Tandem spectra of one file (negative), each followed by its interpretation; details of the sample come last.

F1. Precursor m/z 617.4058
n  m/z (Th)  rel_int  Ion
1  325.201  6
2  310.212  8
3  309.207  100  C18H29O4-
4  308.196  9
5  307.191  89  C18H27O4-
6  291.196  10  C18H27O3-
7  290.184  5
8  289.181  64  C18H25O3-
9  245.191  8  C17H25O-
10  201.113  6  C10H17O4-
11  200.105  4
12  199.133  15
13  199.097  4  C10H15O4-
14  171.102  5  C9H15O3-
15  139.112  4
16  125.096  5
17  123.081  8
18  123.044  5
Annotation: Best ion formula, uncertain: C36H57O8-. CE 27.5.

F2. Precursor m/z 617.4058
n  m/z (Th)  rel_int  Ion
1  310.210  4
2  309.207  35  C18H29O4-
3  308.194  9
4  307.192  100  C18H27O4-
5  291.197  13  C18H27O3-
6  290.185  5
7  289.181  67  C18H25O3-
8  245.192  7  C17H25O-
9  213.113  4
10  199.133  19  C11H19O3-
11  185.118  9  C10H17O3-
12  171.102  33
13  151.112  4  C10H15O-
14  142.026  3
15  139.112  4
16  137.096  10
17  123.081  10
18  123.044  5
19  119.086  5
20  57.033  3
Annotation: Best ion formula, uncertain: C36H57O8-. CE 27.5.

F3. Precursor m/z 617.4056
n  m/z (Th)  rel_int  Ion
1  325.201  8
2  310.211  8
3  309.207  70  C18H29O4-
4  308.195  9
5  307.191  100  C18H27O4-
6  292.199  3
7  291.197  49  C18H27O3-
8  290.184  6
9  289.181  66  C18H25O3-
10  245.191  8  C17H25O-
11  239.128  3
12  221.117  3
13  201.112  7
14  199.133  15  C11H19O3-
15  177.127  4
16  171.102  39
17  151.112  4
18  139.112  4
19  137.096  16
20  125.096  4
21  123.080  9
22  123.044  4
23  119.085  4
24  97.028  6
25  69.033  5
26  57.033  3
Annotation: Best ion formula, uncertain: C36H57O8-. CE 27.5.

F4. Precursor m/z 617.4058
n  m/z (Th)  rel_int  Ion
1  310.209  5
2  309.207  45  C18H29O4-
3  308.194  9
4  307.191  100  C18H27O4-
5  291.196  7  C18H27O3-
6  290.183  5
7  289.181  62  C18H25O3-
8  245.191  8  C17H25O-
9  201.113  5  C10H17O4-
10  199.133  19  C11H19O3-
11  172.105  4
12  171.102  98
13  139.112  4
14  137.096  29
15  125.096  4
16  123.081  9
17  123.044  5
18  119.086  8
19  69.033  5
Annotation: Best ion formula, uncertain: C36H57O8-. CE 27.5.

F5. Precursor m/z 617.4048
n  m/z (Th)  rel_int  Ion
1  310.210  3
2  309.207  42  C18H29O4-
3  308.195  9
4  307.192  100  C18H27O4-
5  291.197  18  C18H27O3-
6  290.184  5
7  289.181  72  C18H25O3-
8  251.166  9  C15H23O3-
9  245.191  10  C17H25O-
10  215.128  4
11  199.133  22  C11H19O3-
12  185.118  4  C10H17O3-
13  171.102  14  C9H15O3-
14  142.026  4
15  139.112  4
16  137.096  5
17  125.096  5
18  123.080  8
19  123.044  5
20  103.039  12
21  103.002  14
22  101.023  4
23  75.007  14
24  71.049  4
25  57.033  4
Annotation: Best ion formula, uncertain: C36H57O8-. CE 27.5.

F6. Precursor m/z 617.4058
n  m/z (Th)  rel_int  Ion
1  617.405  19  C36H57O8- (precursor)
2  599.392  3
3  326.205  5
4  325.202  44  C18H29O5-
5  310.210  6
6  309.207  62  C18H29O4-
7  308.195  9
8  307.191  100  C18H27O4-
9  305.175  3
10  291.196  18  C18H27O3-
11  290.184  5
12  289.181  57  C18H25O3-
13  245.189  6
14  213.113  12  C11H17O4-
15  201.112  17
16  199.134  13  C11H19O3-
17  185.118  4
18  171.102  60
19  151.112  6  C10H15O-
20  139.112  4
21  137.096  28
22  125.096  12
23  123.080  9
24  123.044  4
25  119.086  5
26  111.080  5
27  97.028  9
28  69.033  4
29  57.033  3
Annotation: Best ion formula, uncertain: C36H57O8-. CE 27.5.

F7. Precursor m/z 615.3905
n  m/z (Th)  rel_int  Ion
1  308.195  10
2  307.191  100  C18H27O4-
3  305.176  5  C18H25O4-
4  296.231  5
5  295.229  4
6  290.185  5
7  289.181  61  C18H25O3-
8  277.217  5  C18H29O2-
9  245.191  9  C17H25O-
10  235.134  23  C14H19O3-
11  211.134  9  C12H19O3-
12  209.118  10  C12H17O3-
13  199.133  14  C11H19O3-
14  185.118  19  C10H17O3-
15  171.102  5
16  139.112  3
17  125.096  14
18  123.080  10
19  123.044  4
20  121.065  22
21  119.085  3
22  97.065  16
23  71.049  8
24  65.038  14
25  57.033  3
Annotation: Best ion formula, uncertain: C36H55O8-. CE 27.5.

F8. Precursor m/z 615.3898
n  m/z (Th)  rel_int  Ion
1  309.207  7  C18H29O4-
2  308.195  10
3  307.192  100  C18H27O4-
4  305.176  8  C18H25O4-
5  291.197  6  C18H27O3-
6  290.185  4
7  289.181  45  C18H25O3-
8  265.145  4
9  245.191  8  C17H25O-
10  223.134  4  C13H19O3-
11  199.133  12  C11H19O3-
12  199.097  5  C10H15O4-
13  171.102  7  C9H15O3-
14  137.097  4
15  135.080  3
16  125.096  7
17  123.080  6
18  95.049  5
19  57.033  4
Annotation: Best ion formula, uncertain: C36H55O8-. CE 27.5.

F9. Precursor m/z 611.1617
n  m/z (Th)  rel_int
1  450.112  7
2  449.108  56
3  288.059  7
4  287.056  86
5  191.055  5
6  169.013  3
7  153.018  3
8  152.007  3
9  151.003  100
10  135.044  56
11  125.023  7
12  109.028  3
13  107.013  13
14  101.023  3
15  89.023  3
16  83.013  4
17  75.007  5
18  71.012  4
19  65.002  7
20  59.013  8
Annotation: Losses from the precursor: C6H10O5 to 449.108, C12H20O10 to 287.056. CE 27.5.

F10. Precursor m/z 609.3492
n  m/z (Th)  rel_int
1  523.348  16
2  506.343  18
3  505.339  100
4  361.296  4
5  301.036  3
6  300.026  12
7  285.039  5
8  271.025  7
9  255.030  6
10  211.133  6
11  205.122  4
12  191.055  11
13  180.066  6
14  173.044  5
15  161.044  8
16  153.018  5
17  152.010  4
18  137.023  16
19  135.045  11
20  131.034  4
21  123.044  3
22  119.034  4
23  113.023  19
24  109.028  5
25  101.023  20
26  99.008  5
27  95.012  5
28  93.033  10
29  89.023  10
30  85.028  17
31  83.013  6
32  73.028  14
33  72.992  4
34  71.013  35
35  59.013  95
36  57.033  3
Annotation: Best ion formula, uncertain: C29H53O13-. This spectrum alone may not be enough to confirm it. CE 27.5.

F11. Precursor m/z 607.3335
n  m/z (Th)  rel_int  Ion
1  607.339  6  C29H51O13- (precursor)
2  563.347  7
3  475.291  4  C24H43O9-
4  401.291  3
5  360.284  12
6  359.280  100  C20H39O5-
7  341.269  6
8  313.237  6
9  191.055  5  C7H11O6-
10  135.044  8
11  113.023  4
12  101.023  7
13  93.033  3
14  89.023  4
15  85.029  5
16  73.028  4
17  71.013  15
18  59.013  30
Annotation: C29H51O13-; most likely C29H52O13 as [M-H]-. No structure assigned. CE 27.5.

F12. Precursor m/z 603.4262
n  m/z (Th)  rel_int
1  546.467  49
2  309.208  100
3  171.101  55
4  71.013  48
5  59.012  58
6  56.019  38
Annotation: Best ion formula, uncertain: C36H59O7-. CE 27.5.

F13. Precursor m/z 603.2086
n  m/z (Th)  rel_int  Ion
1  559.313  12
2  543.356  5
3  355.250  5
4  355.156  25  C22H19N4O-
5  272.186  4
6  233.118  9
7  229.144  7
8  219.101  5
9  211.134  4
10  193.086  6
11  191.055  25  C11H7F2N-•
12  188.071  8
13  175.075  7
14  173.045  16
15  171.102  5
16  161.060  5
17  159.044  7
18  137.023  7
19  135.044  57
20  123.044  5
21  121.029  8
22  119.034  5
23  116.927  9
24  113.023  14  C3H3N3O2-•
25  109.028  16
26  101.023  22
27  96.959  13
28  93.033  9
29  91.054  5
30  89.023  17
31  87.008  8
32  85.028  19
33  83.012  6
34  73.028  12
35  71.012  37
36  59.013  100
Annotation: Best ion formula, uncertain: C32H30ClF2N6O2-. CE 27.5.

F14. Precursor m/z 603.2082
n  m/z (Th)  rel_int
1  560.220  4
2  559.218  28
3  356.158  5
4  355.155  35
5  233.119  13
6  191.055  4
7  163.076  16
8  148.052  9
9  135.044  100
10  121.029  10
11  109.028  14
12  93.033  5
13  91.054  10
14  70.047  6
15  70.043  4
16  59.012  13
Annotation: C30H35O13-; most likely C30H36O13 as [M-H]-. No structure assigned. CE 27.5.

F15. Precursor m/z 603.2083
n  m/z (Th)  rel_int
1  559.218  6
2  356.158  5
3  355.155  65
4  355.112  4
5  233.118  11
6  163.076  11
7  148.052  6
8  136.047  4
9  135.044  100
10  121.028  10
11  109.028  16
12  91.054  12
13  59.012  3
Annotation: C30H35O13-; most likely C30H36O13 as [M-H]-. No structure assigned. CE 27.5.

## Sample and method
Study organism: Morus alba
Instrument: Q Exactive
Study: Reference metabolome of Morus alba, several tissues, redundant spectra removed
